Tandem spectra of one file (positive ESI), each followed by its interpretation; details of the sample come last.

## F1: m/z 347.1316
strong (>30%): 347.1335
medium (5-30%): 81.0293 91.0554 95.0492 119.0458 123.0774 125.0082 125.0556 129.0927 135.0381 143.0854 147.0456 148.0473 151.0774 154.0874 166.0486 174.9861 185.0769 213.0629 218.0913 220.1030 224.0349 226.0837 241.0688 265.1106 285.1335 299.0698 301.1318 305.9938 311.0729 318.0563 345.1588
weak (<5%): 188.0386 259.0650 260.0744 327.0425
Mass differences fit C6H10O5 to 185.0769. Fragments with one fitting formula: 154.0874 C8H12NO2+, 143.0854 C11H11+. Formula: undetermined. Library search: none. RT 83 s.

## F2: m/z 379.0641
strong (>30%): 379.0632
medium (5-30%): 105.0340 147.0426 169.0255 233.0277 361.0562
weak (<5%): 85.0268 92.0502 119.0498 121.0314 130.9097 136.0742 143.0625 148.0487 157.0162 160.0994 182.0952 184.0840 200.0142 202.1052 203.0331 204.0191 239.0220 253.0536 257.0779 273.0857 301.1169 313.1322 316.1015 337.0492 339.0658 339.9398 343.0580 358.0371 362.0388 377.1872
Tentative composition C15H16NaO10+. A better scan would help confirm this. Confidence 0.80. RT 70 s.
Ranked candidates for C15H16O10 [M+Na]+: Coumaroyl + C6H9O8, O=C(C=Cc1ccc(O)cc1)OC(C(=O)O)C(O)C(O)C(O)C(=O)O, p=0.13 | something else, p=0.87

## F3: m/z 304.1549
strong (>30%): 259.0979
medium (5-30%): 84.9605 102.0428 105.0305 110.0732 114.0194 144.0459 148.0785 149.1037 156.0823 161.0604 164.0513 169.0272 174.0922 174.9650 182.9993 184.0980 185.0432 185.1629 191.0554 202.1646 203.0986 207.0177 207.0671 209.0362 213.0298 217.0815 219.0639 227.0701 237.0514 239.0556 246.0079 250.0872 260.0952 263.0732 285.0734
Mass differences fit C2H7N to 259.0979. Tentative composition C17H22NO4+. A better scan would help confirm this. Some main peaks are unassigned, so the spectrum may be mixed. RT 76 s.

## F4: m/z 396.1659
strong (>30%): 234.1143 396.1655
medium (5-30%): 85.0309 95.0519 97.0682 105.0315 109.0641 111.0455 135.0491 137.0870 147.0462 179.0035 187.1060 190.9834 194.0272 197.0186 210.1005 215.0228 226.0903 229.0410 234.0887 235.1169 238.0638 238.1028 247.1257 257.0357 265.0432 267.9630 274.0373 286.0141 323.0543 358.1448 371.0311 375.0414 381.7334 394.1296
Mass differences fit C6H10O5 to 234.1143. Ion formula C19H26NO8+; adduct and structure open. A better scan would help confirm this. RT 83 s.

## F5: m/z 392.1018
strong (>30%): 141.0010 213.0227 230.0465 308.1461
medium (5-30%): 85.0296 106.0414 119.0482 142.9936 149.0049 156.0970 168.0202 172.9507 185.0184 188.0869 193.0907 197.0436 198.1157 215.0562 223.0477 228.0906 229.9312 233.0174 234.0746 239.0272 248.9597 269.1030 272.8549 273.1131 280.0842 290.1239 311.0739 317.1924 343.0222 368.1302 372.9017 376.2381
Mass differences fit C6H10O5 to 230.0465. Fragments with one fitting formula: 85.0296 C4H5O2+. Formula: undetermined. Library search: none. RT 72 s.

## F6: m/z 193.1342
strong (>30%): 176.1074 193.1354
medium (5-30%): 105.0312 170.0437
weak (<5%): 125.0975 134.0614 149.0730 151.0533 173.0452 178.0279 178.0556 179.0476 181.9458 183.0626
Mass differences fit NH3 to 176.1074. Fragments with one fitting formula: 125.0975 C8H13O+. Formula: undetermined. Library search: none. RT 76 s.

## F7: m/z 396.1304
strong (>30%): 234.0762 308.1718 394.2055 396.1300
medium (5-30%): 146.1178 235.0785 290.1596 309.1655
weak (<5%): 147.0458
Mass differences fit C6H10O5 to 234.0762. Ion formula C18H22NO9+; adduct and structure open. A better scan would help confirm this. RT 74 s.

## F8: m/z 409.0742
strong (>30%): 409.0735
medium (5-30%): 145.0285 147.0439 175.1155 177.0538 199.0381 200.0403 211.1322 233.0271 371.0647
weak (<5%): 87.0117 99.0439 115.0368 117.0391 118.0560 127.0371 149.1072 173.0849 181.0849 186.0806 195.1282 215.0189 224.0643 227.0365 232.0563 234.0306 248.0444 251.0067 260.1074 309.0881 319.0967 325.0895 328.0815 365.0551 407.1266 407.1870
[M+Na]+ of C16H18O11, probably O-Feruloylgalactaric acid, COc1cc(C=CC(=O)OC(C(=O)O)C(O)C(O)C(O)C(=O)O)ccc1O. Class: Organooxygen compounds. A better scan would help confirm this. Confidence 0.80. RT 86 s.
Ranked candidates for C16H18O11 [M+Na]+: O-Feruloylgalactaric acid, COc1cc(C=CC(=O)OC(C(=O)O)C(O)C(O)C(O)C(=O)O)ccc1O, p=0.80 | something else, p=0.20

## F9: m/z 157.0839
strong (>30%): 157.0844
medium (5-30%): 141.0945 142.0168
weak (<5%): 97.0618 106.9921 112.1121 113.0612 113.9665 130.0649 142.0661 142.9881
Mass differences fit C2H4O2 to 97.0618. Tentative composition C6H14NaO3+. This ion alone may not settle the call. RT 78 s.

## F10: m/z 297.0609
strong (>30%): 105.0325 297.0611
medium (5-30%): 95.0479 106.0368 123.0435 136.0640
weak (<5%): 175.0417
C13H13O8+; most likely C13H12O8 as [M+H]+. No structure assigned. A better scan would help confirm this. Confidence 0.72. RT 81 s.
Ranked candidates for C13H12O8 [M+H]+: 2-(2-benzoyloxy-2-oxoethyl)-2-hydroxybutanedioic acid, O=C(O)CC(O)(CC(=O)OC(=O)c1ccccc1)C(=O)O, p=0.08 | 2-benzoyloxypropane-1,2,3-tricarboxylic acid, O=C(O)CC(CC(=O)O)(OC(=O)c1ccccc1)C(=O)O, p=0.05 | something else, p=0.87

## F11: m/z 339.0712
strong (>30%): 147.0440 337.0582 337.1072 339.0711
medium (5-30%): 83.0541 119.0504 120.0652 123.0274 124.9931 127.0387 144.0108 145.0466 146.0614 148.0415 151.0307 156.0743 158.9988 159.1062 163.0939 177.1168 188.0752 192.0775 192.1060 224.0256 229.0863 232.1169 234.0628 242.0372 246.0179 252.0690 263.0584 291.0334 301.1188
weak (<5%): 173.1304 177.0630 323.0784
Tentative composition C15H15O9+. A better scan would help confirm this. RT 76 s.

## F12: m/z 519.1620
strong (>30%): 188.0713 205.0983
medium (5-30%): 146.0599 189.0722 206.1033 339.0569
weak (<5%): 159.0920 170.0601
Assigned ions: 205.0983 C11H13N2O2+, 188.0713 C11H10NO2+, 146.0599 C9H8NO+. Tentative composition C24H27N2O11+. Confidence 0.69. RT 78 s.

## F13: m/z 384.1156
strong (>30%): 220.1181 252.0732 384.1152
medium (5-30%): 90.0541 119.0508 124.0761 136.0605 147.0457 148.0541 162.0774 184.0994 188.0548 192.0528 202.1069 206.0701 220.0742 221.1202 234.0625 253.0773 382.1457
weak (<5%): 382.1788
Mass differences fit C5H8O4 to 252.0732. [M+H]+ of C14H17N5O8, probably S-N6-succinyladenosine, O=C(O)CC(Nc1ncnc2c1ncn2C1OC(CO)C(O)C1O)C(=O)O. Confidence 0.73. RT 74 s.
Ranked candidates for C14H17N5O8 [M+H]+: S-N6-succinyladenosine, O=C(O)CC(Nc1ncnc2c1ncn2C1OC(CO)C(O)C1O)C(=O)O, p=0.73 | something else, p=0.27

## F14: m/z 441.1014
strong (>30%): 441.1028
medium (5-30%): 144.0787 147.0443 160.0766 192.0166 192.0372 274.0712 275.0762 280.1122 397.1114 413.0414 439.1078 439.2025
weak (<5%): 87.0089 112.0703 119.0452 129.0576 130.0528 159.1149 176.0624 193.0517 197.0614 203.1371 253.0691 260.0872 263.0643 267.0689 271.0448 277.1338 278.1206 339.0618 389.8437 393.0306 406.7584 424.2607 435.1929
Mass differences fit CO2 to 397.1114. Tentative composition C17H22NaO12+. A better scan would help confirm this. RT 86 s.

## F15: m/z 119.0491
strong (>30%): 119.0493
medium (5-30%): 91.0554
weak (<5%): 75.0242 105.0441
Ion formula C8H7O+; adduct and structure open. A better scan would help confirm this. Confidence 0.97. RT 84 s.

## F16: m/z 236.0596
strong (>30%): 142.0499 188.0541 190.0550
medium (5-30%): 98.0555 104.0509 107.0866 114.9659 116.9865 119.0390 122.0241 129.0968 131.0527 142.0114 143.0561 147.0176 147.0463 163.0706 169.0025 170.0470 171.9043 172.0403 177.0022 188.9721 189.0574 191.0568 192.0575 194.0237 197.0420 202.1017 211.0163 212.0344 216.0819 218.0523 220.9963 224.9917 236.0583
Mass differences fit CH2O2 to 190.0550. Tentative composition C8H14NO5S+. RT 75 s.

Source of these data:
Organism: Citrus sinensis
MS platform: maXis 4G
Preparation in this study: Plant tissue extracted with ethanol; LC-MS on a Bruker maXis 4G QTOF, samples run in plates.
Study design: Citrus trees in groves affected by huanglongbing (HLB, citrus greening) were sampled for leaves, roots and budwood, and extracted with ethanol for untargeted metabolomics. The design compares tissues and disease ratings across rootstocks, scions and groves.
Sample metadata: material: Roots; genotype: rootstock: Sour Orange; strain: Parson Brown; health: Non-Survivor; hlb disease rating: 3
Title: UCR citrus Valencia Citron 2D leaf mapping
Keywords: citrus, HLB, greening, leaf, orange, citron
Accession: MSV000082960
